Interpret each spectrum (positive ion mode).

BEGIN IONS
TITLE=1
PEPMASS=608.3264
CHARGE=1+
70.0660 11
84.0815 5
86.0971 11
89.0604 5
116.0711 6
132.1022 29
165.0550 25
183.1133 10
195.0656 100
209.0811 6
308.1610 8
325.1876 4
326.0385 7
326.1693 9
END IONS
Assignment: Small ions: 116.0711 C5H10NO2+, 89.0604 C4H9O2+, 86.0971 C5H12N+, 70.0660 C4H8N+. Eluted at 9.1 min.

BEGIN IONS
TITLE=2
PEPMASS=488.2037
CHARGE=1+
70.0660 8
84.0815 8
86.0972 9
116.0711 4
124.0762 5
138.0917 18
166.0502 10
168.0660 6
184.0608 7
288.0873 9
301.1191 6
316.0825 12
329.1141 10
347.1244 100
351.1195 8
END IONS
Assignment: Small ions: 86.0972 C5H12N+, 84.0815 C5H10N+, 70.0660 C4H8N+. Tentative formulas, best first: C24H30N3O8+ (100% of fragment height). Eluted at 9.5 min.

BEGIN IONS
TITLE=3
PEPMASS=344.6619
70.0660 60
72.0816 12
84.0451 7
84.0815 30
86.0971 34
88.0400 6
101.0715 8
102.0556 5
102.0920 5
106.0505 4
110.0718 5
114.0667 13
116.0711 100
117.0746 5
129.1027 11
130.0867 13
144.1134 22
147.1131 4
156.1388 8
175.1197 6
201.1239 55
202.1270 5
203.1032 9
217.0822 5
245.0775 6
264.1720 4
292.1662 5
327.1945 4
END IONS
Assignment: Small ions: 144.1134 C6H14N3O+, 116.0711 C5H10NO2+, 114.0667 C4H8N3O+, 102.0920 C5H12NO+, 101.0715 C4H9N2O+, 88.0400 C3H6NO2+, 86.0971 C5H12N+, 84.0815 C5H10N+, 84.0451 C4H6NO+, 72.0816 C4H10N+, 70.0660 C4H8N+. Eluted at 8.9 min.

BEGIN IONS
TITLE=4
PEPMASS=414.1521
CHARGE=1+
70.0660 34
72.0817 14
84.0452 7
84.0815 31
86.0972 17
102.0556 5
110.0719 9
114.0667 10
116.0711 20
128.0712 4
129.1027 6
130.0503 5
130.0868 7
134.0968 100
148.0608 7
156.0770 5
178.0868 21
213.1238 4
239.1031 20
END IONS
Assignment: Small ions: 134.0968 C9H12N+, 116.0711 C5H10NO2+, 114.0667 C4H8N3O+, 102.0556 C4H8NO2+, 86.0972 C5H12N+, 84.0815 C5H10N+, 84.0452 C4H6NO+, 72.0817 C4H10N+, 70.0660 C4H8N+. Tentative formulas, best first: C17H24N3O9+ (100% of fragment height). Eluted at 8.8 min.

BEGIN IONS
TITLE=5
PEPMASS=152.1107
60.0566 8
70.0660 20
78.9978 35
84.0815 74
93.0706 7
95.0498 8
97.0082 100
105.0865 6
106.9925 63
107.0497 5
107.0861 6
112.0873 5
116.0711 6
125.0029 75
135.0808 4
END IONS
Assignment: Unassigned. Eluted at 9.5 min.

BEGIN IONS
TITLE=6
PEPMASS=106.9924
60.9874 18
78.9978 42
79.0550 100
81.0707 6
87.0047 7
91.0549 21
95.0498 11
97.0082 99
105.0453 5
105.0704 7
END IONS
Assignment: Probably not a sample metabolite as such: aluminium adduct ion, AlCH4O4+. (p = 0.80). Eluted at 9.4 min.

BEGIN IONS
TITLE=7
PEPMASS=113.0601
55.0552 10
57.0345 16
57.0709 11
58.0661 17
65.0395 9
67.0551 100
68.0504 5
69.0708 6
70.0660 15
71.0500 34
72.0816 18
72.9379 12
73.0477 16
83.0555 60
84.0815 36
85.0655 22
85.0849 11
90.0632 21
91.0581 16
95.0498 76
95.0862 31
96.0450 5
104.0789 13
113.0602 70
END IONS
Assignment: Neutral losses: H2O to 95.0498, CO to 85.0655, C2H2O to 71.0500, CH2O2 to 67.0551. Small ions: 95.0498 C6H7O+, 85.0655 C5H9O+, 71.0500 C4H7O+, 69.0708 C5H9+, 68.0504 C4H6N+, 67.0551 C5H7+, 65.0395 C5H5+, 57.0709 C4H9+, 57.0345 C3H5O+, 55.0552 C4H7+. Eluted at 9.8 min.

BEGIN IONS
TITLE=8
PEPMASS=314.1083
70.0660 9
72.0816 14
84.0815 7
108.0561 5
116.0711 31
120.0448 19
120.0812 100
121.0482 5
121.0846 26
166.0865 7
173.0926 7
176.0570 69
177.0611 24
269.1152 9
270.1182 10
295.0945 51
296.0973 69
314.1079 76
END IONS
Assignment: Likely Pteroic acid, Nc1nc(O)c2nc(CNc3ccc(C(=O)O)cc3)cnc2n1 (C14H12N6O3, [M+H]+). Class: Pteridines and derivatives. The selected precursor is its M+1 isotope peak. (p = 0.84). Eluted at 9.4 min.

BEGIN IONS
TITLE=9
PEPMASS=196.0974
84.0815 15 C5H10N+
86.0607 5 C4H8NO+
108.0448 3 C6H6NO+ (loss of C4H8O2)
111.1047 3
121.1016 3 C9H13+ (loss of CHNO3)
141.1151 3
159.1151 8
168.1022 55 C9H14NO2+ (loss of CO)
173.1124 2
196.0972 100 precursor
END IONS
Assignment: Ion C10H14NO3+, likely [M+H]+ of C10H13NO3; structure open. (p = 0.82). Eluted at 8.5 min.

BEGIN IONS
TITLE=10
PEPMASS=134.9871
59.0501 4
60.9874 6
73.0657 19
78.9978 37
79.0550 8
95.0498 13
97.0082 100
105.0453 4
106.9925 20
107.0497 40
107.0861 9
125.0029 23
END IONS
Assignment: Neutral losses: CO to 106.9925. Eluted at 9.4 min.

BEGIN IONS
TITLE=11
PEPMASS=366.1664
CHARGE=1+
70.0660 24 C4H8N+
72.0816 17 C4H10N+
84.0451 5 C4H6NO+
84.0815 26 C5H10N+
86.0971 22 C5H12N+
110.0718 11 C5H8N3+
116.0711 9 C5H10NO2+
120.0448 100 C7H6NO+
120.0815 6 C8H10N+
129.1026 13 C6H13N2O+
130.0866 5 C6H12NO2+
147.0445 4 C9H7O2+
154.0865 4 C8H12NO2+
184.0970 5 C9H14NO3+
229.1187 5 C10H17N2O4+
END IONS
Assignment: Ion formula probably C17H24N3O6+. (p = 0.51). Eluted at 9.8 min.

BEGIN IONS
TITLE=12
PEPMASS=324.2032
60.0566 36
70.0660 28 C4H8N+
72.0817 10 C4H10N+
84.0815 33 C5H10N+
86.0971 13 C5H12N+
96.0451 11 C5H6NO+
110.0719 9 C5H8N3+
112.0874 11 C5H10N3+
114.0667 19 C4H8N3O+
114.0919 9 C6H12NO+
116.0711 19 C5H10NO2+
122.0969 25 C8H12N+
127.0870 13 C6H11N2O+
129.1026 6 C6H13N2O+
130.0867 8 C6H12NO2+
132.0768 6 C4H10N3O2+
147.0920 10 C9H11N2+
191.0821 16 C10H11N2O2+
192.0883 13 C8H10N5O+
192.1138 43 C10H14N3O+
193.0501 6 C8H7N3O3+•
265.0714 10
265.1374 7
281.1505 26 C12H19N5O3+•
306.1723 9
307.1311 7
307.1758 8
324.2045 100 precursor
END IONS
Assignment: Ion formula probably C15H26N5O3+. (p = 0.57). Eluted at 9.4 min.

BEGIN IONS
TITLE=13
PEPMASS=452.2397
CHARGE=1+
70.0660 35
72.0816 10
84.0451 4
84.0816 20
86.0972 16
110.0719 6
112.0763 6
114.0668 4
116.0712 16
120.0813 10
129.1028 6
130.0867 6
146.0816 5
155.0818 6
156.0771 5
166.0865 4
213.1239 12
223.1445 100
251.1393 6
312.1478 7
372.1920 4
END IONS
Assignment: Small ions: 120.0813 C8H10N+, 116.0712 C5H10NO2+, 112.0763 C6H10NO+, 86.0972 C5H12N+, 84.0816 C5H10N+, 72.0816 C4H10N+, 70.0660 C4H8N+. Tentative formulas, best first: C22H34N3O7+ (96% of fragment height). Eluted at 9.2 min.

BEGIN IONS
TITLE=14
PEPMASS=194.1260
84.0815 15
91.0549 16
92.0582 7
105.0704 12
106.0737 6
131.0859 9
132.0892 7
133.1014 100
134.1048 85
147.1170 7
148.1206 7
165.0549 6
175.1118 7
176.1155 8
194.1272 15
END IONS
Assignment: Neutral losses: C2H4O2 to 134.1048. Small ions: 84.0815 C5H10N+. Eluted at 9.7 min.

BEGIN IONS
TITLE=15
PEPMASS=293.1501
72.0833 4
84.0469 4
84.0833 22
86.0990 10
110.0738 6
116.0730 14
129.1045 5
130.0886 6
275.1398 100 C15H19N2O3+ (loss of H2O)
293.1503 59 precursor
END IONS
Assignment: Ion C15H21N2O4+, likely [M+H]+ of C15H20N2O4; structure open. (p = 0.82). Eluted at 8.7 min.

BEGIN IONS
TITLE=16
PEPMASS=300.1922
70.0660 62 C4H8N+
72.0816 7 C4H10N+
84.0452 6 C4H6NO+
84.0815 28 C5H10N+
86.0972 17 C5H12N+
110.0719 8 C5H8N3+
114.0667 4 C4H8N3O+
116.0711 16 C5H10NO2+
130.0504 5 C5H8NO3+
130.0867 6 C6H12NO2+
141.1026 44 C7H13N2O+
142.0866 4 C7H12NO2+
142.1232 5 C8H16NO+
156.0771 5 C6H10N3O2+
169.0976 37 C8H13N2O2+
229.1551 100 C11H21N2O3+ (loss of C3H5NO)
231.1132 6
283.1662 9 C14H23N2O4+ (loss of NH3)
295.0946 5
END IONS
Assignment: Tentatively Ala-Pro-Ile, CCC(C)C(NC(=O)C1CCCN1C(=O)C(C)N)C(=O)O or a related isomer (C14H25N3O4, [M+H]+). (p = 0.52). Eluted at 9.0 min.
Chance of each structure for C14H25N3O4 [M+H]+: Ala-Pro-Ile, CCC(C)C(NC(=O)C1CCCN1C(=O)C(C)N)C(=O)O, p=0.47 | Ala-Pro-Leu, CC(C)CC(NC(=O)C1CCCN1C(=O)C(C)N)C(=O)O, p=0.12 | something else, p=0.41

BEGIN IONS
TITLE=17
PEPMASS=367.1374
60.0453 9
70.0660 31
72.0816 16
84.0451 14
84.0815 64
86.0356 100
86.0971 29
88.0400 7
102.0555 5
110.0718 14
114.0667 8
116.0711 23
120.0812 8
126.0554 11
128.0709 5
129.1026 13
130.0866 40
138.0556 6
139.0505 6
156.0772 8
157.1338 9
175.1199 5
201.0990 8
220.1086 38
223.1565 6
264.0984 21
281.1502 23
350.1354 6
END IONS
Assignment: Small ions: 156.0772 C6H10N3O2+, 139.0505 C6H7N2O2+, 138.0556 C7H8NO2+, 120.0812 C8H10N+, 116.0711 C5H10NO2+, 114.0667 C4H8N3O+, 110.0718 C5H8N3+, 102.0555 C4H8NO2+, 88.0400 C3H6NO2+, 86.0971 C5H12N+, 84.0815 C5H10N+, 84.0451 C4H6NO+, 72.0816 C4H10N+, 70.0660 C4H8N+, 60.0453 C2H6NO+. Tentative formulas, best first: C14H19N6O6+ (100% of fragment height). Eluted at 8.8 min.

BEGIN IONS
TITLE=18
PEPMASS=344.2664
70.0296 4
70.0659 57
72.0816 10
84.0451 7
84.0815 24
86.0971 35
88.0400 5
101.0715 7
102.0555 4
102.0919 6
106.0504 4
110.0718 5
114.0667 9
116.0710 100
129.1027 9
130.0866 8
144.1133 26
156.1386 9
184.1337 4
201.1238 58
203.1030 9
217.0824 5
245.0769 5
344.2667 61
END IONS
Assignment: Small ions: 144.1133 C6H14N3O+, 116.0710 C5H10NO2+, 114.0667 C4H8N3O+, 102.0919 C5H12NO+, 101.0715 C4H9N2O+, 88.0400 C3H6NO2+, 86.0971 C5H12N+, 84.0815 C5H10N+, 84.0451 C4H6NO+, 72.0816 C4H10N+, 70.0659 C4H8N+. Tentative formulas, best first: C16H34N5O3+ (94% of fragment height). Eluted at 8.9 min.

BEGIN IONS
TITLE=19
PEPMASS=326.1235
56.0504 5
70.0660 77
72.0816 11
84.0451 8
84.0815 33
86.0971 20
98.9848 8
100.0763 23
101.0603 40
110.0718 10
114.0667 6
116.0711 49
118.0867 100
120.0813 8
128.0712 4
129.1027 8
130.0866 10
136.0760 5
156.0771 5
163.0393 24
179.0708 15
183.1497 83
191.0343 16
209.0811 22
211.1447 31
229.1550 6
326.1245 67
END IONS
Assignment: Small ions: 120.0813 C8H10N+, 118.0867 C5H12NO2+, 116.0711 C5H10NO2+, 114.0667 C4H8N3O+, 110.0718 C5H8N3+, 101.0603 C5H9O2+, 100.0763 C5H10NO+, 86.0971 C5H12N+, 84.0815 C5H10N+, 84.0451 C4H6NO+, 72.0816 C4H10N+, 70.0660 C4H8N+. Eluted at 8.4 min.

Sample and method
Organism or sample type: Mus musculus
Acquired on: Q-Exactive
Study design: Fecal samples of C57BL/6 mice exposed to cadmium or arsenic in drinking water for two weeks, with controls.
Medium: drinking water
Time: 2 weeks exposure
Strain: C57BL/6
Method: nanoLC Q-Exactive positive DDA
Material: feces
Title: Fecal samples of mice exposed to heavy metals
